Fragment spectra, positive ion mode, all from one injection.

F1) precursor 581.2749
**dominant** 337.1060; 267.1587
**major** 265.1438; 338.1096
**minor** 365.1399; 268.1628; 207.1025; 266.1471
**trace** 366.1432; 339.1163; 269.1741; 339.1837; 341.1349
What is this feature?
Likely formula C31H42O9 ([M+Na]+, ion C31H42NaO9+). Retention 3.1 min.
Assigned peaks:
  207.1025 = C12H15O3+

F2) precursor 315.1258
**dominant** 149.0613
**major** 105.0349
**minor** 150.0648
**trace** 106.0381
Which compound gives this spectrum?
[M+H]+ of C18H18O5; probably Diethylene glycol dibenzoate, O=C(OCCOCCOC(=O)c1ccccc1)c1ccccc1 or a near isomer. Retention 3.2 min.
Assigned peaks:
  105.0349 = C7H5O+
  149.0613 = C9H9O2+
Possible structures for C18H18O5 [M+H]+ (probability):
  Diethylene glycol dibenzoate, O=C(OCCOCCOC(=O)c1ccccc1)c1ccccc1, p=48%
  none of these, p=52%

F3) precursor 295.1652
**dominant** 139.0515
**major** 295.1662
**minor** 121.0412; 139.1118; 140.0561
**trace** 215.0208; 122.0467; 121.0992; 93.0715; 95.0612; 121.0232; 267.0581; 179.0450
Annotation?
Likely formula C15H22N2O4 ([M+H]+, ion C15H23N2O4+). A better scan would help confirm this. Retention 3.3 min.
Assigned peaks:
  121.0412 = C6H5N2O+
  139.0515 = C6H7N2O2+
  139.1118 = C9H15O+
  295.1662 = precursor

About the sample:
Sample origin: Homo sapiens
MS platform: maXis
Preparation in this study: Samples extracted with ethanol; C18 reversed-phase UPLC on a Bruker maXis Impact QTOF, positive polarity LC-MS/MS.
Clinical group: healthy late preterm infant
Method: C18 RP-UPLC maXis Impact positive mode
Material: skin swab
MassIVE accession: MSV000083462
